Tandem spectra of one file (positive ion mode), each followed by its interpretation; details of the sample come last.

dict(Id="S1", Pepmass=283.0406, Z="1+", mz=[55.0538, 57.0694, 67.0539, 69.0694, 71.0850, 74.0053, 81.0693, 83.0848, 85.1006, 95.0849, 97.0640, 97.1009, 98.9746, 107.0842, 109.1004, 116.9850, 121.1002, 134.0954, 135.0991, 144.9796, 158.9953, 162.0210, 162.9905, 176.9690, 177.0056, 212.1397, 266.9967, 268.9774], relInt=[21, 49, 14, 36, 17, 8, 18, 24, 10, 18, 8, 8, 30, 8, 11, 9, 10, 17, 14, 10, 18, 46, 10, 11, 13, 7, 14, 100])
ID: Composition C8H15N2O5S2+; not identified further. Retention 1.7 min.
Peak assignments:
162.0210 = C5H8NO3S+
109.1004 = C8H13+
107.0842 = C8H11+
98.9746 = H3O4S+
97.1009 = C7H13+
97.0640 = C6H9O+
95.0849 = C7H11+
85.1006 = C6H13+
83.0848 = C6H11+
81.0693 = C6H9+
74.0053 = C2H4NS+
71.0850 = C5H11+
69.0694 = C5H9+
67.0539 = C5H7+
57.0694 = C4H9+
55.0538 = C4H7+

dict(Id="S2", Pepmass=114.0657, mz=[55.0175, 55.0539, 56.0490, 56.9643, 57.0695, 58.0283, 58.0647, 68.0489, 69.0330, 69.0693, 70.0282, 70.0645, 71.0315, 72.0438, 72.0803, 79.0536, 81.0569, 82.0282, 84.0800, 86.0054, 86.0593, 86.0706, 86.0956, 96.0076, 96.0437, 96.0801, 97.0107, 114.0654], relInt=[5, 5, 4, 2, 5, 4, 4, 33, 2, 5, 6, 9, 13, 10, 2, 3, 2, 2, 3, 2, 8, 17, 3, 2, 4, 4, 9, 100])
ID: Ion C4H8N3O+, likely [M+H]+ of C4H7N3O; structure open. Retention 1.7 min.

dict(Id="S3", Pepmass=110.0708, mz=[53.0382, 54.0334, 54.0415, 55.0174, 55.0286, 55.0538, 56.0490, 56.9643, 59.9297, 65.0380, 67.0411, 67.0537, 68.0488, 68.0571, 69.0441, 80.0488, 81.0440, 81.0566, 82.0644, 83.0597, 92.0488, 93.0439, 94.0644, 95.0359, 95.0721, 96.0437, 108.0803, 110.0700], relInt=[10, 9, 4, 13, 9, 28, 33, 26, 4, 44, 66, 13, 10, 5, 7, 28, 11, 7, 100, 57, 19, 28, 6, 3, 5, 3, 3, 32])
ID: Composition C5H8N3+; not identified further. May be an in-source fragment. Retention 1.7 min.

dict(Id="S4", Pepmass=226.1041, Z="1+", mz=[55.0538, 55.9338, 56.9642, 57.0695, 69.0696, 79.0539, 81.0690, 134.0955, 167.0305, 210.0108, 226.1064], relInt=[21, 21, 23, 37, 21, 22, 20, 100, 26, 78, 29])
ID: Best ion formula, uncertain: C9H17NNaO4+. Another ion of the same compound would help confirm this. Retention 1.7 min.
Peak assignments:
167.0305 = C6H8NaO4+ loss of C3H9N
134.0955 = C9H12N+ loss of H5NaO4
81.0690 = C6H9+
79.0539 = C6H7+
69.0696 = C5H9+
57.0695 = C4H9+
55.0538 = C4H7+

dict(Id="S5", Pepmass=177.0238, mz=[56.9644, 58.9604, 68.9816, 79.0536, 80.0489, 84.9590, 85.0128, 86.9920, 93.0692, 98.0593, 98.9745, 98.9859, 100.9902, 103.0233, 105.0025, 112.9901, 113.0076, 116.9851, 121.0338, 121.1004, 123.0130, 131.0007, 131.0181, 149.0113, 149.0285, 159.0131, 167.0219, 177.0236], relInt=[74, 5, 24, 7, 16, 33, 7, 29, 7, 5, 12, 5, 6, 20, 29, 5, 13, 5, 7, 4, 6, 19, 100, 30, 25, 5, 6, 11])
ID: Neutral losses: CO to 149.0285, CH2O2 to 131.0181, CH2O2 + H2O to 113.0076, C2H2O3 to 103.0233. Retention 1.7 min.

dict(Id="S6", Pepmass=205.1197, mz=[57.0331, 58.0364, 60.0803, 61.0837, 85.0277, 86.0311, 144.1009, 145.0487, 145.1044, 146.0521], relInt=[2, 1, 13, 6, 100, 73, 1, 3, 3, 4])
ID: By mass alone: 85.0277 C4H5O2+, 60.0803 C3H10N+. Retention 1.7 min.

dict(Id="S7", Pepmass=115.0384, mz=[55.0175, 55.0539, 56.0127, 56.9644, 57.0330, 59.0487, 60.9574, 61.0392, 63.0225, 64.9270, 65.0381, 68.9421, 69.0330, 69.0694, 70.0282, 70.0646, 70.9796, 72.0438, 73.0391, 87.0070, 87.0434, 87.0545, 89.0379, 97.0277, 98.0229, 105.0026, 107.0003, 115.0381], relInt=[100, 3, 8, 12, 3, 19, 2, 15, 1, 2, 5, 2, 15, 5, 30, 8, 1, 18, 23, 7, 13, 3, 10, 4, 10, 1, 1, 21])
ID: Ion C5H7O3+, likely [M+H]+ of C5H6O3; structure open. Retention 1.7 min.
Peak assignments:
115.0381 = precursor
87.0434 = C4H7O2+ loss of CO
87.0070 = C3H3O3+ loss of C2H4
69.0330 = C4H5O+ loss of CH2O2
59.0487 = C3H7O+ loss of C2O2
55.0175 = C3H3O+ loss of C2H4O2
Possible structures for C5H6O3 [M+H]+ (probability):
0.08 glutaric anhydride, O=C1CCCC(=O)O1
0.04 5H-1,4-dioxepin-3-one, O=C1COC=CCO1
0.04 2,7-dioxabicyclo[4.1.0]heptan-3-one, O=C1CCC2OC2O1
0.03 oxane-2,5-dione, O=C1CCC(=O)OC1
0.81 none of these

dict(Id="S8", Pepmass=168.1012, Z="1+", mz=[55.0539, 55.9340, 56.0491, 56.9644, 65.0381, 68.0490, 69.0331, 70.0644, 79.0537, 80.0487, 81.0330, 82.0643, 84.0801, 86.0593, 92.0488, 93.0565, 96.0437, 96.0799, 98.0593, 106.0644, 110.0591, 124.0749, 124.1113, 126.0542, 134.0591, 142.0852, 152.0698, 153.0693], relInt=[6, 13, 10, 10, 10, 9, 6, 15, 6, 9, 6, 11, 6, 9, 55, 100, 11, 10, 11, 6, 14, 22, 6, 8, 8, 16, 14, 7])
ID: Ion C9H14NO2+, likely [M+H]+ of C9H13NO2; structure open. Retention 1.7 min.
Peak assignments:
152.0698 = C8H10NO2+ loss of CH4
142.0852 = C7H12NO2+ loss of C2H2
134.0591 = C8H8NO+ loss of CH6O
126.0542 = C6H8NO2+ loss of C3H6
124.1113 = C8H14N+ loss of CO2
124.0749 = C7H10NO+ loss of C2H4O
110.0591 = C6H8NO+ loss of C3H6O
106.0644 = C7H8N+ loss of C2H6O2
98.0593 = C5H8NO+ loss of C4H6O
96.0799 = C6H10N+ loss of C3H4O2
96.0437 = C5H6NO+ loss of C4H8O
93.0565 = C6H7N+•
92.0488 = C6H6N+ loss of C3H8O2
86.0593 = C4H8NO+ loss of C5H6O
84.0801 = C5H10N+ loss of C4H4O2
82.0643 = C5H8N+ loss of C4H6O2
81.0330 = C5H5O+ loss of C4H9NO
80.0487 = C5H6N+ loss of C4H8O2
79.0537 = C6H7+ loss of C3H7NO2
70.0644 = C4H8N+ loss of C5H6O2
69.0331 = C4H5O+ loss of C5H9NO
68.0490 = C4H6N+
65.0381 = C5H5+
56.0491 = C3H6N+
55.0539 = C4H7+

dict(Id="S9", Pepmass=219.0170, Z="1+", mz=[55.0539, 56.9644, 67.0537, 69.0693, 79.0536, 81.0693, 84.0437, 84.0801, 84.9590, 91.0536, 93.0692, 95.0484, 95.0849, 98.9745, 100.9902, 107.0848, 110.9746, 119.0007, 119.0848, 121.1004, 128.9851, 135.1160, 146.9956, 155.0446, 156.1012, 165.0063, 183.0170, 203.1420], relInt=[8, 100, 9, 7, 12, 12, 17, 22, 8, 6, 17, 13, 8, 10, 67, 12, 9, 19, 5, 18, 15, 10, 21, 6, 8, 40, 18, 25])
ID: Neutral losses: C6H10O5 to 56.9644. By mass alone: 84.0437 C4H6NO+, 67.0537 C5H7+, 55.0539 C4H7+. Retention 1.7 min.

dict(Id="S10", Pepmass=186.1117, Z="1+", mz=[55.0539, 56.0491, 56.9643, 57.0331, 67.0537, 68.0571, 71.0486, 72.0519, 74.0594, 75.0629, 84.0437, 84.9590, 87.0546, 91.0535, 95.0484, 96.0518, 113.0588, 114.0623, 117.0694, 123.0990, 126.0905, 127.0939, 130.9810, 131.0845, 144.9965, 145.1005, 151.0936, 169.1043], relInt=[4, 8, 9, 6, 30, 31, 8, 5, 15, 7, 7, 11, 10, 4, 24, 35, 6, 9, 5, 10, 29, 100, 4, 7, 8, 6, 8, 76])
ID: Composition C9H16NO3+; not identified further. This scan alone may not settle the call. Some main peaks are unassigned, so the spectrum may be mixed. Retention 1.7 min.

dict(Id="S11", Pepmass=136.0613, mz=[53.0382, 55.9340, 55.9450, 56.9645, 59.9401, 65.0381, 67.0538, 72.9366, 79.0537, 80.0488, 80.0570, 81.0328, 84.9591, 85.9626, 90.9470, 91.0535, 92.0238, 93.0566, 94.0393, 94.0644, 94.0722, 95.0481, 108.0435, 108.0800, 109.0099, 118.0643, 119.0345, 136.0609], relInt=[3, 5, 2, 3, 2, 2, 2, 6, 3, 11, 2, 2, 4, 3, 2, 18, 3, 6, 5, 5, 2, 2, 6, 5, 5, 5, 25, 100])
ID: Composition C5H6N5+; not identified further. Retention 1.7 min.

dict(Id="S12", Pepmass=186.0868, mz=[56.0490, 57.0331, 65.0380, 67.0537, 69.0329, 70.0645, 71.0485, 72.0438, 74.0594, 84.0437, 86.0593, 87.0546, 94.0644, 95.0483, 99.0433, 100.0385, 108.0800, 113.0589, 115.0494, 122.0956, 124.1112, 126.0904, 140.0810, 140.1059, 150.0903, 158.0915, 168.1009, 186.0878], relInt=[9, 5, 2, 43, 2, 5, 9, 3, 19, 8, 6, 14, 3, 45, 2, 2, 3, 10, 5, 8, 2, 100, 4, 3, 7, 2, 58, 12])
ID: Best ion formula, uncertain: C7H12N3O3+. The call may need more than this one scan. Retention 1.7 min.

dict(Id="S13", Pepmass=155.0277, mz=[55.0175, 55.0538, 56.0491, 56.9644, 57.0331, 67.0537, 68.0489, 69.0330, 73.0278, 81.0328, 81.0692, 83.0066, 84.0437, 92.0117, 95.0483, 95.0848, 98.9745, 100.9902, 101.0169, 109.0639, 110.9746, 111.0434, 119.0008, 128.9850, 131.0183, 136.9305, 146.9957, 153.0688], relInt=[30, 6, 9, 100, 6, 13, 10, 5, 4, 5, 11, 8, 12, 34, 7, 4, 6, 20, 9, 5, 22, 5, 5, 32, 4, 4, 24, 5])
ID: By mass alone: 95.0483 C6H7O+, 68.0489 C4H6N+, 67.0537 C5H7+, 56.0491 C3H6N+, 55.0538 C4H7+, 55.0175 C3H3O+. Retention 1.7 min.

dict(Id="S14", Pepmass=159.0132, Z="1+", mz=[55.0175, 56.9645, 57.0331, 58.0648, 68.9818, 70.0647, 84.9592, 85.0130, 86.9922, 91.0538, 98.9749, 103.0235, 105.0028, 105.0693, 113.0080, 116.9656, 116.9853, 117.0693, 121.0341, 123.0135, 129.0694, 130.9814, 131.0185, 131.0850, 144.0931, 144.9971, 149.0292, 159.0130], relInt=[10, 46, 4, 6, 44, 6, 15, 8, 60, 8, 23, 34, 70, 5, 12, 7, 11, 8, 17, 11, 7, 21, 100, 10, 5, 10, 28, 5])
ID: Probably not a sample metabolite as such: magnesium adduct ion, MgC4H7O5+. Retention 1.7 min.

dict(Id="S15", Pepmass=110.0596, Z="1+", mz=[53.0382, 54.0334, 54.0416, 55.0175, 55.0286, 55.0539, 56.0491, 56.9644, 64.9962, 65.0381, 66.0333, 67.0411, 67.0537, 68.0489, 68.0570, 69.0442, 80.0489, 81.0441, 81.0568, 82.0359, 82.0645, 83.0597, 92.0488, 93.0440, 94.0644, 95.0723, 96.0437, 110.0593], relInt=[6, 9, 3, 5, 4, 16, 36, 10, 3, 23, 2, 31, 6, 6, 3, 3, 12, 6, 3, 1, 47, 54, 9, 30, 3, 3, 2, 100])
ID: Ion C6H8NO+, likely [M+H]+ of C6H7NO; structure open. Retention 1.7 min.
Peak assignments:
110.0593 = precursor
92.0488 = C6H6N+ loss of H2O
82.0645 = C5H8N+ loss of CO
80.0489 = C5H6N+ loss of CH2O
68.0489 = C4H6N+ loss of C2H2O
67.0537 = C5H7+ loss of HNCO
66.0333 = C4H4N+ loss of C2H4O
65.0381 = C5H5+ loss of CH3NO
56.0491 = C3H6N+ loss of C3H2O
55.0539 = C4H7+ loss of C2HNO
55.0175 = C3H3O+ loss of C3H5N
54.0334 = C3H4N+ loss of C3H4O
53.0382 = C4H5+ loss of C2H3NO

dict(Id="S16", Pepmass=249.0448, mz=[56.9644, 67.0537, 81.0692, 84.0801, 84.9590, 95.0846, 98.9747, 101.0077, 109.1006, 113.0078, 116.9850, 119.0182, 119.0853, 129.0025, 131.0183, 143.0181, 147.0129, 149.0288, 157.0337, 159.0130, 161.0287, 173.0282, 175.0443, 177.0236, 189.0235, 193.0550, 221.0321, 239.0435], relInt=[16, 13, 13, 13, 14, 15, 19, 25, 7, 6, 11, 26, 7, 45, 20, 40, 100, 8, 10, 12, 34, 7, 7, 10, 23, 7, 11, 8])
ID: Neutral losses: C2H4O2 to 189.0235. Retention 1.7 min.

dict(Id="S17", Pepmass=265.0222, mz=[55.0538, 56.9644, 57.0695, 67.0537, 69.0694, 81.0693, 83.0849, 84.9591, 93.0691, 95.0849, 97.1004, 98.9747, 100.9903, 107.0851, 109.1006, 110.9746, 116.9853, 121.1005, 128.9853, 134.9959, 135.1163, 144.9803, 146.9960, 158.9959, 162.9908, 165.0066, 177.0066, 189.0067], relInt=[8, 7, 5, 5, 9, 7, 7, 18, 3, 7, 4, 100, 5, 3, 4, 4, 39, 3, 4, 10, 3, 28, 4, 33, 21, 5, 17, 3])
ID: Probably not a sample metabolite as such: calcium adduct ion, CaC7H13O8+. This scan alone may not settle the call. Retention 1.7 min.

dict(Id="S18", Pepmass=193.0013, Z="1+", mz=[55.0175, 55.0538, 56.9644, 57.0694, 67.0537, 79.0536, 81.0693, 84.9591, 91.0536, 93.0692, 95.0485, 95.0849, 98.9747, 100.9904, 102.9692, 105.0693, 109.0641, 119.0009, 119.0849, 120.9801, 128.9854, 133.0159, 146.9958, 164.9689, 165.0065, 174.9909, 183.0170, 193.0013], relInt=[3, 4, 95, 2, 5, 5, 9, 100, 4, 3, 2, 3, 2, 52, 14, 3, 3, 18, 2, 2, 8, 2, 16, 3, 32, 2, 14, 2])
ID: Probably not a sample metabolite as such: calcium adduct ion, CaC4H9O6+. Retention 1.7 min.

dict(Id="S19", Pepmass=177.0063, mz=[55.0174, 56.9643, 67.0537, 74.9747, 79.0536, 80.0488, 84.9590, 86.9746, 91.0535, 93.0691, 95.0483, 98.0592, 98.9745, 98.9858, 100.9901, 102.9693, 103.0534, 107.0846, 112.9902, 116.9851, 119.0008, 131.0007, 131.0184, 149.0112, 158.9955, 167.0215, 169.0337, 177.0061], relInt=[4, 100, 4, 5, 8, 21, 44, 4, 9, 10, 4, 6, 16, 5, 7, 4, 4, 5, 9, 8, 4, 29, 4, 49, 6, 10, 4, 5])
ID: Probably not a sample metabolite as such: calcium adduct ion, CaC4H9O5+. Retention 1.7 min.

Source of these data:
Species: Homo sapiens
Mass spectrometer: Orbitrap Fusion Lumos
Material: plasma (NIST RM 8231 suite)
Extract: cold ethanol protein precipitation
Group: suite 1 material C
Method: C18 HSS T3, positive mode
Dataset: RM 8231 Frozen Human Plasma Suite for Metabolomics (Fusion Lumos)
